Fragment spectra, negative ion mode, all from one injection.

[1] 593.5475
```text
* (311.2212,100) <C18H31O4->
* (281.2472,64) <C18H33O2->
* (211.1329,12) <C12H19O3->
* (293.2107,11) <C18H29O3->
* (329.2320,6)
* (309.2784,5) <C20H37O2->
* (171.1018,4) <C9H15O3->
* (197.1172,3)
* (313.2366,3)
* (181.1224,3)
* (283.2629,2)
```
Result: C38H73O4-; most likely C38H74O4 as [M-H]-. No structure assigned. This scan alone may not settle the call. The spectrum may be mixed. tR 3.4 min. Energy setting: 35.
Candidates for C38H74O4 [M-H]-, with the chance of each: 15-octadecanoyloxyicosanoic acid, CCCCCCCCCCCCCCCCCC(=O)OC(CCCCC)CCCCCCCCCCCCCC(=O)O (0.07) | 13-octadecanoyloxyicosanoic acid, CCCCCCCCCCCCCCCCCC(=O)OC(CCCCCCC)CCCCCCCCCCCC(=O)O (0.05) | 14-octadecanoyloxyicosanoic acid, CCCCCCCCCCCCCCCCCC(=O)OC(CCCCCC)CCCCCCCCCCCCC(=O)O (0.05) | 9-octadecanoyloxyicosanoic acid, CCCCCCCCCCCCCCCCCC(=O)OC(CCCCCCCCCCC)CCCCCCCC(=O)O (0.04) | 7-octadecanoyloxyicosanoic acid, CCCCCCCCCCCCCCCCCC(=O)OC(CCCCCCCCCCCCC)CCCCCC(=O)O (0.04) | none of these (0.75)

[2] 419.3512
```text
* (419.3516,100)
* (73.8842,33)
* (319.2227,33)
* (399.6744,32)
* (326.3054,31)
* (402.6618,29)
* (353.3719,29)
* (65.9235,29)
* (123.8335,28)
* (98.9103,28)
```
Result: Best ion formula, uncertain: C27H47O3-. Another ion of the same compound would help confirm this. Some main peaks are unassigned, so the spectrum may be mixed. The spectrum may be mixed. tR 3.4 min. Energy setting: 35.

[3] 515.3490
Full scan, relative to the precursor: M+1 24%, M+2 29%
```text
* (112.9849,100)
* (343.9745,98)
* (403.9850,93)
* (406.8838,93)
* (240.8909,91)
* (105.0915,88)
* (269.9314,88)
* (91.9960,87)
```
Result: Best ion formula, uncertain: C29H52ClO5-. Another ion of the same compound would help confirm this. Some main peaks are unassigned, so the spectrum may be mixed. tR 3.5 min. Energy setting: 35.

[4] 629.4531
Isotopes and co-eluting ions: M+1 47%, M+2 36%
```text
* (593.4766,100) <C36H65O6- (HCl lost)>
* (311.2214,99) <C18H31O4->
* (281.2473,50) <C18H33O2->
* (293.2109,10) <C18H29O3->
* (171.1019,8) <C9H15O3->
* (211.1329,7) <C12H19O3->
* (329.2320,4) <C18H33O5->
* (197.1173,2)
* (185.1173,2)
```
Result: Best ion formula, uncertain: C36H66ClO6-. tR 3.5 min. Energy setting: 35.

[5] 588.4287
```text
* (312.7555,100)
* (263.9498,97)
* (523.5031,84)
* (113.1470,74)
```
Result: Ion formula C32H62NO6S-; adduct and structure open. This scan alone may not settle the call. Some main peaks are unassigned, so the spectrum may be mixed. tR 3.5 min. Energy setting: 35.

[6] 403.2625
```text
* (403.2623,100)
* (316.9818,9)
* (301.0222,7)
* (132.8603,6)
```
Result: Ion formula C28H35O2-; adduct and structure open. This scan alone may not settle the call. The spectrum may be mixed. tR 3.5 min. Energy setting: 35.

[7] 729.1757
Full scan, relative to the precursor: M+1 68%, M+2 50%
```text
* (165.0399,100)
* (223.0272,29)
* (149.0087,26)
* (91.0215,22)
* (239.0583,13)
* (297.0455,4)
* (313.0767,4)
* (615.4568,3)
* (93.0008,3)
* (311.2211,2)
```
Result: No formula scored well. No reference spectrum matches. tR 3.5 min. Energy setting: 35.

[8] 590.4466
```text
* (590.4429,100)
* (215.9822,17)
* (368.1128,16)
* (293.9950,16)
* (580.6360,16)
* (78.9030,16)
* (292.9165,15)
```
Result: Ion formula C32H64NO6S-; adduct and structure open. This scan alone may not settle the call. The spectrum may be mixed. tR 3.5 min. Energy setting: 35.

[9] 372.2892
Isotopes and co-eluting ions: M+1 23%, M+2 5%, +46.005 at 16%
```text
* (108.0447,100) <C6H6NO->
* (372.2887,75) <precursor>
* (149.0500,2)
* (248.0260,2)
* (216.2022,2)
```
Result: Best ion formula, uncertain: C24H38NO2-. tR 3.5 min. Energy setting: 35.

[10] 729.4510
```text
* (165.0399,100) <C5H9O6->
* (223.0271,38)
* (615.4572,32)
* (149.0087,29) <C4H5O6->
* (91.0215,24)
* (311.2210,22)
* (281.2469,17)
* (239.0582,15)
* (112.9850,14) <C2H2NaO4->
* (349.2340,9)
* (661.4628,7)
* (593.4760,5)
* (233.1145,5) <C12H18NaO3->
* (313.0762,4)
* (333.2029,4)
* (171.1017,3)
* (297.0453,3)
* (379.2074,3)
* (193.0833,3)
* (93.0007,3)
* (293.2106,3)
* (683.4448,2)
```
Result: Best ion formula, uncertain: C40H66NaO10-. Another ion of the same compound would help confirm this. The spectrum may be mixed. tR 3.6 min. Energy setting: 35.

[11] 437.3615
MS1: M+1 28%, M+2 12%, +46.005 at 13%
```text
* (281.2472,100) <C18H33O2- (C9H16O2 lost)>
* (437.3617,75) <precursor>
* (173.1174,37) <C9H17O3->
* (157.1225,7) <C9H17O2->
* (137.0485,6)
* (220.0768,6)
* (231.8242,6)
* (170.2178,5)
* (219.1207,5)
* (279.2300,4) <C18H31O2- (C9H18O2 lost)>
```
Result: C27H49O4-; most likely C27H50O4 as [M-H]-. No structure assigned. tR 3.6 min. Energy setting: 35.
Candidates for C27H50O4 [M-H]-, with the chance of each: 3-[(Z)-octadec-9-enoyl]oxynonanoic acid, CCCCCCCCC=CCCCCCCCC(=O)OC(CCCCCC)CC(=O)O (0.10) | 5-[(Z)-octadec-9-enoyl]oxynonanoic acid, CCCCCCCCC=CCCCCCCCC(=O)OC(CCCC)CCCC(=O)O (0.03) | none of these (0.87)

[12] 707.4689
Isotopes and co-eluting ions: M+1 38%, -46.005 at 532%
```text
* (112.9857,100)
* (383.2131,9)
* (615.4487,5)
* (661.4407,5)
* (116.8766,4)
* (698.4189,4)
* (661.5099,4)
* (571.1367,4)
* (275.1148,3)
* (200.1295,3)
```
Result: Best ion formula, uncertain: C40H67O10-. This scan alone may not settle the call. Some main peaks are unassigned, so the spectrum may be mixed. tR 3.6 min. Energy setting: 35.

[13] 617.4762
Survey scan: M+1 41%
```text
* (335.2213,100) <C20H31O4->
* (281.2472,85) <C18H33O2->
* (617.4769,76) <precursor>
* (481.2981,36)
* (279.2316,32) <C18H31O2->
* (571.4333,31) <C36H59O5- (C2H6O lost)>
* (253.2160,27) <C16H29O2->
* (571.3467,25)
* (277.2162,19) <C18H29O2->
* (295.2265,18) <C18H31O3->
* (291.1948,16) <C18H27O3->
* (549.4512,15) <C34H61O5- (C4H4O lost)>
* (317.2105,13) <C20H29O3->
* (309.2054,12) <C18H29O4->
* (311.2206,9) <C18H31O4->
* (480.2961,8)
* (167.1069,8) <C10H15O2->
* (353.2314,7) <C20H33O5->
* (269.2113,7) <C16H29O3->
* (209.1168,7) <C12H17O3->
* (553.4256,7) <C36H57O4- (C2H8O2 lost)>
* (113.0966,6) <C7H13O->
* (337.2367,6) <C20H33O4->
* (376.2386,6)
* (421.9576,6)
* (255.2103,6) <C19H27->
* (313.2374,6) <C18H33O4->
* (181.1223,6) <C11H17O2->
```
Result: Best ion formula, uncertain: C38H65O6-. tR 3.7 min. Energy setting: 35.

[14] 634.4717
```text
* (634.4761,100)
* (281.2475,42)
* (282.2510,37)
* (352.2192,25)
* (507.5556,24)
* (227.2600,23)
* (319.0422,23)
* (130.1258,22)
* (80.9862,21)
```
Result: Best ion formula, uncertain: C34H68NO7S-. Another ion of the same compound would help confirm this. tR 3.7 min. Energy setting: 35.

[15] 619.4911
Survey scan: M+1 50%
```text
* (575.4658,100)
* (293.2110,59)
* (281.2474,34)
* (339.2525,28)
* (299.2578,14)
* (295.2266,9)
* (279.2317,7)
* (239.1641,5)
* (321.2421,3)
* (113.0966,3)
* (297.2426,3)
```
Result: Tentative formulas, best first: C38H67O6- (score 0.62, explains 98%). Top candidate: [M-H]- of C38H68O6. If C38H67O6-: peaks explained: 575.4658 C36H63O5-, 339.2525 C20H35O4-, 299.2578 C18H35O3-, 295.2266 C18H31O3-, 293.2110 C18H29O3-, 281.2474 C18H33O2-, 279.2317 C18H31O2-, 239.1641 C14H23O3-. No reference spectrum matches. tR 3.7 min. Energy setting: 35.

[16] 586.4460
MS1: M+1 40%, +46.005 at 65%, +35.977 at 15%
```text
* (304.1904,100) <C18H26NO3->
* (286.1799,29) <C18H24NO2->
* (281.2471,7) <C18H33O2->
* (202.1229,6) <C13H16NO->
* (586.4479,3) <precursor>
```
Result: C36H60NO5-; most likely C36H61NO5 as [M-H]-. No structure assigned. tR 3.7 min. Energy setting: 35.

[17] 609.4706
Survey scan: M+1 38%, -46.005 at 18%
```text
* (609.4739,100) <precursor>
* (281.2474,56) <C18H33O2->
* (447.3463,52) <C28H47O4- (C8H18O3 lost)>
* (327.2164,42) <C18H31O5->
* (345.2271,41) <C18H33O6->
* (185.1175,10) <C10H17O3->
* (179.0711,8) <C10H11O3->
* (171.1020,6) <C9H15O3->
* (365.8920,5)
* (435.9985,5)
* (291.1957,5) <C18H27O3->
* (313.9416,5)
* (151.0229,5) <C4H7O6->
* (89.9117,5)
```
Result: Best ion formula, uncertain: C36H65O7-. This scan alone may not settle the call. tR 3.7 min. Energy setting: 35.

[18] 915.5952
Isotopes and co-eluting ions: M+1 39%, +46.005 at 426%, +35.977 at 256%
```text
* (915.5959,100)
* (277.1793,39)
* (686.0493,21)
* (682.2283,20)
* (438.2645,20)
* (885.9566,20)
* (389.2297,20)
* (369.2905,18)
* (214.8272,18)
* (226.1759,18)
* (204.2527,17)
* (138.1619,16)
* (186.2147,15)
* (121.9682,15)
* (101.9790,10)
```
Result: Best ion formula, uncertain: C56H83O10-. Another ion of the same compound would help confirm this. tR 3.7 min. Energy setting: 35.

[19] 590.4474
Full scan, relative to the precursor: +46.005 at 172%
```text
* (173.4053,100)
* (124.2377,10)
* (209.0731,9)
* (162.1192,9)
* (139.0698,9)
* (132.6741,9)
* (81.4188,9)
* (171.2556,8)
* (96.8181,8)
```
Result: Ion formula C32H64NO6S-; adduct and structure open. This scan alone may not settle the call. Some main peaks are unassigned, so the spectrum may be mixed. tR 3.7 min. Energy setting: 35.

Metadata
Organism or sample type: Homo sapiens
MS platform: Obitrap ID-X Tribrid
Study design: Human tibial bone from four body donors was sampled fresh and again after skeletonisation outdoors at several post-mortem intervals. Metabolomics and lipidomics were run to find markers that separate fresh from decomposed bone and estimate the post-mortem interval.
Clinical group: deceased body donor
Method: HILIC, negative ESI, metabolomics
Decomposition stage: Skeletonised
Material: tibial bone
Time: 872 days post-mortem
Title: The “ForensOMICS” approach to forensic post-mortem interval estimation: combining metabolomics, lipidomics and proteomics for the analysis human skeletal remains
